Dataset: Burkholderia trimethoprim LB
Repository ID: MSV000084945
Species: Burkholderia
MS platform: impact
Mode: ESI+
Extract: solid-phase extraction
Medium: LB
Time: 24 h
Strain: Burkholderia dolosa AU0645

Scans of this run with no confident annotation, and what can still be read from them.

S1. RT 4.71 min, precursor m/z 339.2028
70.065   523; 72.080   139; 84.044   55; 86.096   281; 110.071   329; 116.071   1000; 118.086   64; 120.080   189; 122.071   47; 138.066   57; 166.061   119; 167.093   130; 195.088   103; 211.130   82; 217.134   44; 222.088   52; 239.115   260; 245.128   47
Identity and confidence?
By mass alone: 167.093 C7H11N4O+, 138.066 C6H8N3O+, 118.086 C5H12NO2+, 116.071 C5H10NO2+, 110.071 C5H8N3+, 86.096 C5H12N+, 72.080 C4H10N+. Commonly read as 110.071 (histidine immonium), 86.096 (leucine or isoleucine immonium), though other structures fit.

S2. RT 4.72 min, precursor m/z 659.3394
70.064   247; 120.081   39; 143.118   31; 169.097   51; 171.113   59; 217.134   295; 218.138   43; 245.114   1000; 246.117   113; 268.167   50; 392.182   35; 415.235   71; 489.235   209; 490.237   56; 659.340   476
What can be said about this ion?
Likely CC(NC(=O)C(N)C(C)C)C(=O)N1CCCC1C(=O)NC(Cc1ccccc1)C(=O)N1CCCC1C(=O)NC(CCC(=O)O)C(=O)O or a close isomer (C32H46N6O9, [M+H]+).
Possible structures for C32H46N6O9 [M+H]+ (probability): CC(NC(=O)C(N)C(C)C)C(=O)N1CCCC1C(=O)NC(Cc1ccccc1)C(=O)N1CCCC1C(=O)NC(CCC(=O)O)C(=O)O: 79%; none of these: 21%
Peak formulas, by exact mass: 70.064 C4H8N+; 169.097 C8H13N2O2+; 171.113 C8H15N2O2+; 217.134 C13H17N2O+; 415.235 C22H31N4O4+; 489.235 C24H33N4O7+ (C8H14N2O2 lost); 659.340 precursor

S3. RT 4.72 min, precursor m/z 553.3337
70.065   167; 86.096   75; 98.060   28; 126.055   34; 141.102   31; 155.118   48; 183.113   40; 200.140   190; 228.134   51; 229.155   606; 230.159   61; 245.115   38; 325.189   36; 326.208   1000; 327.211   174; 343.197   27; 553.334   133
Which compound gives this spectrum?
[M+H]+ of C26H44N6O7; a weak lead is CCC(C)C(NC(=O)C(N)CC(N)=O)C(=O)N1CCCC1C(=O)N1CCCC1C(=O)NC(CC(C)C)C(=O)O or something close to it. Class: Polypeptides.
Possible structures for C26H44N6O7 [M+H]+ (probability): CCC(C)C(NC(=O)C(N)CC(N)=O)C(=O)N1CCCC1C(=O)N1CCCC1C(=O)NC(CC(C)C)C(=O)O: 30%; CCC(C)C(NC(=O)C1CCCN1C(=O)C1CCCN1C(=O)C(NC(=O)C(N)CC(N)=O)C(C)CC)C(=O)O (in silico): 10%; none of these: 60%
Peak formulas, by exact mass: 70.065 C4H8N+; 86.096 C5H12N+; 155.118 C8H15N2O+; 183.113 C9H15N2O2+; 200.140 C9H18N3O2+; 228.134 C10H18N3O3+; 229.155 C11H21N2O3+; 326.208 C16H28N3O4+; 553.334 precursor

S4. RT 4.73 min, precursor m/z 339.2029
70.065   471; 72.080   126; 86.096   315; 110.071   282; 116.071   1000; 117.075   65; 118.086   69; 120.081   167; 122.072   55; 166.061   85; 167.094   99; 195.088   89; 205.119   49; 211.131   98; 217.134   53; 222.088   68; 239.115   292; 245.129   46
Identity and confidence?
Tentative composition C16H27N4O4+. This spectrum alone may not be enough to confirm it.
Peak formulas, by exact mass: 70.065 C4H8N+; 72.080 C4H10N+; 86.096 C5H12N+; 110.071 C5H8N3+; 116.071 C5H10NO2+; 118.086 C5H12NO2+; 122.072 C6H8N3+; 166.061 C7H8N3O2+ (C9H19NO2 lost); 195.088 C8H11N4O2+ (C8H16O2 lost); 205.119 C8H17N2O4+ (C8H10N2 lost); 217.134 C13H17N2O+ (C3H10N2O3 lost); 222.088 C10H12N3O3+ (C6H15NO lost); 239.115 C10H15N4O3+ (C6H12O lost); 245.129 C14H17N2O2+ (C2H10N2O2 lost)

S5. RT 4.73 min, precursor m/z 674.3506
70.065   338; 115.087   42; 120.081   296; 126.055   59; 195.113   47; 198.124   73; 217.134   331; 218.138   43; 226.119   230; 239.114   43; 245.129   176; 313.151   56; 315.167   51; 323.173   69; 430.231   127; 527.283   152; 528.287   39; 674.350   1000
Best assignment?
Likely CC(C)C(NC(=O)C(CO)NC(=O)C(CCC(N)=O)NC(=O)C1CCCN1C(=O)C1CCCN1C(=O)C(N)Cc1ccccc1)C(=O)O or a close isomer (C32H47N7O9, [M+H]+).
Possible structures for C32H47N7O9 [M+H]+ (probability): CC(C)C(NC(=O)C(CO)NC(=O)C(CCC(N)=O)NC(=O)C1CCCN1C(=O)C1CCCN1C(=O)C(N)Cc1ccccc1)C(=O)O: 77%; none of these: 23%
Peak formulas, by exact mass: 70.065 C4H8N+; 115.087 C5H11N2O+; 126.055 C6H8NO2+; 195.113 C10H15N2O2+; 198.124 C9H16N3O2+; 217.134 C13H17N2O+; 226.119 C10H16N3O3+; 239.114 C10H15N4O3+; 245.129 C14H17N2O2+; 313.151 C13H21N4O5+; 315.167 C13H23N4O5+; 323.173 C17H25NO5+•; 430.231 C20H34N2O8+•; 527.283 C23H39N6O8+ (C9H9NO lost); 674.350 precursor

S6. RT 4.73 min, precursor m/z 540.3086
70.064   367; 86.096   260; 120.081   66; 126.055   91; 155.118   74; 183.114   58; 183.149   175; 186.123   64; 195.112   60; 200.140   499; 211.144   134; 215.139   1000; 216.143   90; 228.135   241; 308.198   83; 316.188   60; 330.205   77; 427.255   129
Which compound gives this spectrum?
By mass alone: 155.118 C8H15N2O+, 126.055 C6H8NO2+, 86.096 C5H12N+. Commonly read as 86.096 (leucine or isoleucine immonium), though other structures fit.

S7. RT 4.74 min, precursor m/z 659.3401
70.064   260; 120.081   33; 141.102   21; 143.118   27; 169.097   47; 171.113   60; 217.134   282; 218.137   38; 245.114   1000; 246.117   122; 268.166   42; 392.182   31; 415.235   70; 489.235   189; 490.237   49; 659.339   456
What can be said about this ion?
Likely CC(NC(=O)C(N)C(C)C)C(=O)N1CCCC1C(=O)NC(Cc1ccccc1)C(=O)N1CCCC1C(=O)NC(CCC(=O)O)C(=O)O or a close isomer (C32H46N6O9, [M+H]+). Class: Carboxylic acids and derivatives.
Possible structures for C32H46N6O9 [M+H]+ (probability): CC(NC(=O)C(N)C(C)C)C(=O)N1CCCC1C(=O)NC(Cc1ccccc1)C(=O)N1CCCC1C(=O)NC(CCC(=O)O)C(=O)O: 79%; none of these: 21%
Peak formulas, by exact mass: 70.064 C4H8N+; 169.097 C8H13N2O2+; 171.113 C8H15N2O2+; 217.134 C13H17N2O+; 268.166 C13H22N3O3+; 415.235 C22H31N4O4+; 489.235 C24H33N4O7+ (C8H14N2O2 lost); 659.339 precursor

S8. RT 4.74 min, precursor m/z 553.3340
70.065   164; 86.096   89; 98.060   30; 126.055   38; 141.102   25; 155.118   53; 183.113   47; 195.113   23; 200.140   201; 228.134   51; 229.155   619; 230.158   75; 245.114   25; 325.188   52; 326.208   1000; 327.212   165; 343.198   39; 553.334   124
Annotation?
[M+H]+ of C26H44N6O7; a weak lead is CCC(C)C(NC(=O)C(N)CC(N)=O)C(=O)N1CCCC1C(=O)N1CCCC1C(=O)NC(CC(C)C)C(=O)O or something close to it. Class: Polypeptides.
Possible structures for C26H44N6O7 [M+H]+ (probability): CCC(C)C(NC(=O)C(N)CC(N)=O)C(=O)N1CCCC1C(=O)N1CCCC1C(=O)NC(CC(C)C)C(=O)O: 30%; CCC(C)C(NC(=O)C1CCCN1C(=O)C1CCCN1C(=O)C(NC(=O)C(N)CC(N)=O)C(C)CC)C(=O)O (in silico): 10%; none of these: 60%
Peak formulas, by exact mass: 70.065 C4H8N+; 86.096 C5H12N+; 155.118 C8H15N2O+; 183.113 C9H15N2O2+; 200.140 C9H18N3O2+; 228.134 C10H18N3O3+; 229.155 C11H21N2O3+; 326.208 C16H28N3O4+; 553.334 precursor
